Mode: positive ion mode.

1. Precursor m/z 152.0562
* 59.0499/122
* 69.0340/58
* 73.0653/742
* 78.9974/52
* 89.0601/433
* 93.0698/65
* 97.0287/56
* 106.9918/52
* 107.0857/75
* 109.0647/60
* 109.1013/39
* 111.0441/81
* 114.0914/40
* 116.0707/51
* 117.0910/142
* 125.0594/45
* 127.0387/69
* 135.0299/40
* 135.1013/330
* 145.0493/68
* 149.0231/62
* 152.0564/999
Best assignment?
Best ion formula, uncertain: C5H6N5O+. Much of the strong signal is not assigned to this ion. Elutes at 1.5 min.

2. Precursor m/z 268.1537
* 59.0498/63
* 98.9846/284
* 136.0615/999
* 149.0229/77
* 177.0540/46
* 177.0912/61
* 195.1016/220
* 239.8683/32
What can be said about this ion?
Best ion formula, uncertain: C14H22NO4+. A better scan would help confirm this. Elutes at 1.7 min.

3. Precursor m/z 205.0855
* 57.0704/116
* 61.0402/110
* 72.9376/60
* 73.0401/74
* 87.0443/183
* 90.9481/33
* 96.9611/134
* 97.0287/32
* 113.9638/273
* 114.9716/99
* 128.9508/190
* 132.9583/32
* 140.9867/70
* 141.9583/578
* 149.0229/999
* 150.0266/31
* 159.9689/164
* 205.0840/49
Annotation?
[M+H-H2O]+ of C12H14O4, probably Monobutyl phthalate, CCCCOC(=O)c1ccccc1C(=O)O. Much of the strong signal is not assigned to this ion. Elutes at 1.7 min.

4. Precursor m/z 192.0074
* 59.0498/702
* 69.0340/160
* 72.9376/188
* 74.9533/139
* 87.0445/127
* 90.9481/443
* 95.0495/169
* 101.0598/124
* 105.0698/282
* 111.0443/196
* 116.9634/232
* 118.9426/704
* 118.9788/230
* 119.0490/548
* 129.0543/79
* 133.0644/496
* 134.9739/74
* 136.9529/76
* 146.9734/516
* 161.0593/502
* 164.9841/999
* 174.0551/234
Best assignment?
Reads as inorganic or metal-containing ion. Confidence 0.80. Elutes at 1.7 min.

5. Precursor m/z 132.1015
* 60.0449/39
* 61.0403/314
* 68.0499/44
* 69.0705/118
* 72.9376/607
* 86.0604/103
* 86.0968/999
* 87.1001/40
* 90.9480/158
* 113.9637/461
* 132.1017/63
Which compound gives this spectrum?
Likely formula C6H13NO2 ([M+H]+, ion C6H14NO2+). Much of the strong signal is not assigned to this ion. Elutes at 1.5 min.

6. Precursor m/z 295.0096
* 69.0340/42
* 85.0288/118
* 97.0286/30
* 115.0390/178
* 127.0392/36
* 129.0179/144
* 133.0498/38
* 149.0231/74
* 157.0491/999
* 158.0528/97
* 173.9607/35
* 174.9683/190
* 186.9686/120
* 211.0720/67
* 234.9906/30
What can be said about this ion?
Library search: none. Formula candidates: C9H11O9S+ 0.13. Fragments with one fitting formula: 85.0288 C4H5O2+. Elutes at 1.5 min.

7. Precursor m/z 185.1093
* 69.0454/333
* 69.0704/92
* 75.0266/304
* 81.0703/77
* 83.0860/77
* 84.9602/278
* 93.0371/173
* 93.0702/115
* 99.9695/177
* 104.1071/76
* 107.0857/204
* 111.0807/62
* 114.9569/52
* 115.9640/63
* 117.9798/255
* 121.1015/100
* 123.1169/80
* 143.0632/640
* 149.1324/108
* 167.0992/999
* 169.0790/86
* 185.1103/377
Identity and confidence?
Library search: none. Formula: undetermined. Mass differences fit H2O to 167.0992, HCl to 149.1324, C3H6 to 143.0632. Fragments with one fitting formula: 149.1324 C11H17+, 123.1169 C9H15+, 121.1015 C9H13+, 107.0857 C8H11+, 93.0702 C7H9+, 83.0860 C6H11+, 81.0703 C6H9+, 69.0704 C5H9+. Elutes at 1.6 min.

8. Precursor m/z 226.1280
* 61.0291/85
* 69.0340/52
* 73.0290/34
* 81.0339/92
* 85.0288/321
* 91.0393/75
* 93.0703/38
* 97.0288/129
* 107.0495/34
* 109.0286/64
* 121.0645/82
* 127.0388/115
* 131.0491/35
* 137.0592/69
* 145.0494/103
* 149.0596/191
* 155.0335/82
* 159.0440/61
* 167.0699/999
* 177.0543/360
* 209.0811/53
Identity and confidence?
Likely formula C8H16O6 ([M+NH4]+, ion C8H20NO6+). Much of the strong signal is not assigned to this ion. Elutes at 1.6 min.

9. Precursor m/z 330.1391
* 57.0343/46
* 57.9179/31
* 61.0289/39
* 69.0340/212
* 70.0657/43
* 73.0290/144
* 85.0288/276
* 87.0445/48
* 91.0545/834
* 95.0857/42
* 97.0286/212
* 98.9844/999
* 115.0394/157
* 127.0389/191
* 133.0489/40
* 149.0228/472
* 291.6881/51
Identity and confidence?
Best ion formula, uncertain: C11H24NO10+. Confidence 0.77. Elutes at 1.6 min.
Fragment ions: 149.0228 C8H5O3+ | 127.0389 C6H7O3+ | 115.0394 C5H7O3+ | 97.0286 C5H5O2+ | 95.0857 C7H11+ | 91.0545 C7H7+ | 87.0445 C4H7O2+ | 85.0288 C4H5O2+ | 73.0290 C3H5O2+ | 69.0340 C4H5O+ | 57.0343 C3H5O+
Ranked candidates for C11H20O10 [M+NH4]+: Vicianose, OC1COC(OCC2OC(O)C(O)C(O)C2O)C(O)C1O (12%) | beta-Gal-(1->3)-Ara, OCC1OC(OC2C(O)COC(O)C2O)C(O)C(O)C1O (6%) | 2-O-b-Galactopyranosyl-xylose, OCC1OC(OC2C(O)OCC(O)C2O)C(O)C(O)C1O (5%) | sambubiose, OCC1OC(O)C(OC2OCC(O)C(O)C2O)C(O)C1O (5%) | Galactose-beta-1,4-xylose, OCC1OC(OC2COC(O)C(O)C2O)C(O)C(O)C1O (4%) | not listed (68%)

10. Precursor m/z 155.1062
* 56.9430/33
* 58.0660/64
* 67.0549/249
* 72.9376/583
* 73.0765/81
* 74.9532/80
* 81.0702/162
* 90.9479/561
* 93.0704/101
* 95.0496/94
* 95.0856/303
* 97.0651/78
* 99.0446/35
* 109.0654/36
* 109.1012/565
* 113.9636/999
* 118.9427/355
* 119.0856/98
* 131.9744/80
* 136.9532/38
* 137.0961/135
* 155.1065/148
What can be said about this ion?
Likely formula C9H14O2 ([M+H]+, ion C9H15O2+). Much of the strong signal is not assigned to this ion. Elutes at 1.6 min.

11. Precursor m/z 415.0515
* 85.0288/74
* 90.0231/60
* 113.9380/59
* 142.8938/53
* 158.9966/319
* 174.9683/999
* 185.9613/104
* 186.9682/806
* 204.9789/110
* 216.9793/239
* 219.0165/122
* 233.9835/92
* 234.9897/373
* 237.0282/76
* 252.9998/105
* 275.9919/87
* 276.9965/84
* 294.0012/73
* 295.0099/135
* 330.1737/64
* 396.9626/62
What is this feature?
Reads as inorganic or metal-containing ion. Confidence 0.80. Elutes at 1.5 min.

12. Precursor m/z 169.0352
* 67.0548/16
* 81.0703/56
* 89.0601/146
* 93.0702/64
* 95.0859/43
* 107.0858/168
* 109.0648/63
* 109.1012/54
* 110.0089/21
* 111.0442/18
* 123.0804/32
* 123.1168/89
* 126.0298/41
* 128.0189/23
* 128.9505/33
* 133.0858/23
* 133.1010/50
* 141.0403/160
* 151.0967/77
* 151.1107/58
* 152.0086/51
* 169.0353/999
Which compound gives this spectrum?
Likely formula C5H4N4O3 ([M+H]+, ion C5H5N4O3+). Elutes at 1.6 min.

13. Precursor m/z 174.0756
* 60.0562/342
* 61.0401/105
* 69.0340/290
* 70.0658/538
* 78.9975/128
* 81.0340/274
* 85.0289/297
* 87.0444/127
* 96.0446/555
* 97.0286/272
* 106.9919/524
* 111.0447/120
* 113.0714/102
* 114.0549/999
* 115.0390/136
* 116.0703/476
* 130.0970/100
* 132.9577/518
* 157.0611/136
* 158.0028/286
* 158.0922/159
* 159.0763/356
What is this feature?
Likely formula C7H11NO4 ([M+H]+, ion C7H12NO4+). Confidence 0.88. Elutes at 1.6 min.
Fragment ions: 116.0703 C5H10NO2+ | 115.0390 C5H7O3+ | 114.0549 C5H8NO2+ | 111.0447 C6H7O2+ | 97.0286 C5H5O2+ | 96.0446 C5H6NO+ | 87.0444 C4H7O2+ | 85.0289 C4H5O2+ | 81.0340 C5H5O+ | 70.0658 C4H8N+ | 69.0340 C4H5O+
Ranked candidates for C7H11NO4 [M+H]+: 3-[(1R)-1-hydroxyethyl]-4-oxoazetidin-2-yl acetate, CC(=O)OC1NC(=O)C1C(C)O (21%) | not listed (79%)

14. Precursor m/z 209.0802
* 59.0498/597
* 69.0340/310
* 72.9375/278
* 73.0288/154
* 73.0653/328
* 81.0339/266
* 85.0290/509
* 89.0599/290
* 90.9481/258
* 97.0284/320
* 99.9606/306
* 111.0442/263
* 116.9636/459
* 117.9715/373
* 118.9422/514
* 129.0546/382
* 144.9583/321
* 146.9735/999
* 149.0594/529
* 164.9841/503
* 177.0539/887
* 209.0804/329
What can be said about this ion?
Likely formula C11H12O4 ([M+H]+, ion C11H13O4+). Confidence 0.75. Elutes at 1.6 min.
Fragment ions: 209.0804 C11H13O4+ precursor | 177.0539 C10H9O3+ | 149.0594 C9H9O2+ | 129.0546 C6H9O3+ | 111.0442 C6H7O2+ | 97.0284 C5H5O2+ | 89.0599 C4H9O2+ | 85.0290 C4H5O2+ | 81.0339 C5H5O+ | 73.0653 C4H9O+ | 73.0288 C3H5O2+ | 69.0340 C4H5O+ | 59.0498 C3H7O+

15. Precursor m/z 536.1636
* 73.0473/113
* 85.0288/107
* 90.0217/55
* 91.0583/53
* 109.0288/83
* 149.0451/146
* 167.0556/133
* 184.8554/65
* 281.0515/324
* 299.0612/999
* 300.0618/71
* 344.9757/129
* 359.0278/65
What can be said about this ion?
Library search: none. Formula: undetermined. Fragments with one fitting formula: 109.0288 C6H5O2+, 85.0288 C4H5O2+. Elutes at 1.7 min.

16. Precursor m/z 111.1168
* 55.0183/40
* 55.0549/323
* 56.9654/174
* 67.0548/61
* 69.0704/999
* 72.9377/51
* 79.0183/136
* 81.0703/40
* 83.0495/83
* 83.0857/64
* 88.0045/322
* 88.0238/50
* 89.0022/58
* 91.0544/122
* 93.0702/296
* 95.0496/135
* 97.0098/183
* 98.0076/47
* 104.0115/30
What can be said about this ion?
Ion formula C8H15+; adduct and structure open. Elutes at 1.7 min.

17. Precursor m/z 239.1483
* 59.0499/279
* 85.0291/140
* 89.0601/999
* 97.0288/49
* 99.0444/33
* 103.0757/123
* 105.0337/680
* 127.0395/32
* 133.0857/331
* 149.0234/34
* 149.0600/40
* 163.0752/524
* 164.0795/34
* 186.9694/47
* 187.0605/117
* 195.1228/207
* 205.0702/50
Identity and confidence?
Tentatively pentaethylene glycol, OCCOCCOCCOCCOCCO (C10H22O6, [M+H]+). Confidence 0.52. Elutes at 1.6 min.
Fragment ions: 195.1228 C8H19O5+ | 133.0857 C6H13O3+ | 105.0337 C7H5O+ | 103.0757 C5H11O2+ | 97.0288 C5H5O2+ | 89.0601 C4H9O2+ | 85.0291 C4H5O2+ | 59.0499 C3H7O+
Ranked candidates for C10H22O6 [M+H]+: pentaethylene glycol, OCCOCCOCCOCCOCCO (52%) | not listed (48%)

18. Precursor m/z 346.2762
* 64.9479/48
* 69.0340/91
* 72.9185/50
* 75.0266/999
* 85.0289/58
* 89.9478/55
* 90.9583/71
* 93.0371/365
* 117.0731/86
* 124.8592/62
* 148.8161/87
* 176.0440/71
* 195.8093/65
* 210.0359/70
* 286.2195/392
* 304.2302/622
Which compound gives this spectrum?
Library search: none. Formula candidates: C19H40NO2S+ 0.14. Mass differences fit C3H6 to 304.2302. Fragments with one fitting formula: 85.0289 C4H5O2+, 69.0340 C4H5O+. Elutes at 1.5 min.

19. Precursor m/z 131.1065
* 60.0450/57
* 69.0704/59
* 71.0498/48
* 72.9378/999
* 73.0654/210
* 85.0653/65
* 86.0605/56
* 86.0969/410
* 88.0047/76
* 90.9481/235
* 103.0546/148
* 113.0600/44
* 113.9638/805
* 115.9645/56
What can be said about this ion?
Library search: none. Formula: undetermined. Fragments with one fitting formula: 86.0969 C5H12N+, 86.0605 C4H8NO+, 85.0653 C5H9O+, 73.0654 C4H9O+, 69.0704 C5H9+, 60.0450 C2H6NO+. Elutes at 1.7 min.

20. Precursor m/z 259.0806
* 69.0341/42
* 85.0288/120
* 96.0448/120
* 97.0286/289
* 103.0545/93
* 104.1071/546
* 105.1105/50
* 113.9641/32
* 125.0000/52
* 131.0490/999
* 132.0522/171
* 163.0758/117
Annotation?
Ion formula C11H15O7+; adduct and structure open. A better scan would help confirm this. Confidence 0.96. Elutes at 1.6 min.
Fragment ions: 163.0758 C10H11O2+ | 131.0490 C9H7O+ | 103.0545 C8H7+ | 97.0286 C5H5O2+ | 85.0288 C4H5O2+ | 69.0341 C4H5O+

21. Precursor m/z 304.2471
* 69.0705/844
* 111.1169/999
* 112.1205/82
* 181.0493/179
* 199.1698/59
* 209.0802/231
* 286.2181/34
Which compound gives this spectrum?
Tentatively 2,2,4-Trimethyl-1,3-pentadienol diisobutyrate, CC(C)C(=O)OCC(C)(C)C(OC(=O)C(C)C)C(C)C (C16H30O4, [M+NH4]+). Class: Carboxylic acids and derivatives. Confidence 0.64. Elutes at 1.7 min.
Fragment ions: 199.1698 C12H23O2+ | 111.1169 C8H15+ | 69.0705 C5H9+
Ranked candidates for C16H30O4 [M+NH4]+: 2,2,4-Trimethyl-1,3-pentadienol diisobutyrate, CC(C)C(=O)OCC(C)(C)C(OC(=O)C(C)C)C(C)C (64%) | (3-butanoyloxy-2,2,4-trimethylpentyl) butanoate, CCCC(=O)OCC(C)(C)C(OC(=O)CCC)C(C)C (4%) | not listed (32%)

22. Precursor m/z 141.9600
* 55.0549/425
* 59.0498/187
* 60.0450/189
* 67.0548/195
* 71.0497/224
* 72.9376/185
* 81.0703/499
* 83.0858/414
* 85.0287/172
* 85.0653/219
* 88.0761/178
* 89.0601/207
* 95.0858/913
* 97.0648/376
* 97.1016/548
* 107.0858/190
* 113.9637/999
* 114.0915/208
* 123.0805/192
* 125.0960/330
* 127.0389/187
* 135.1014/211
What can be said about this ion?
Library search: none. Formula: undetermined. Elutes at 1.7 min.

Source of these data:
Listed for the study as a whole: Bacteria, Fungi
Instrument: Q Exactive Plus
Preparation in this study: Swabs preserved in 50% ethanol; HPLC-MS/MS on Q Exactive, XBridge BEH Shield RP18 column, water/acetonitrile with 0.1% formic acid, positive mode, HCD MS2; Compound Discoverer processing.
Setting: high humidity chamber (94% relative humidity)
Material: building material coupon swab
Data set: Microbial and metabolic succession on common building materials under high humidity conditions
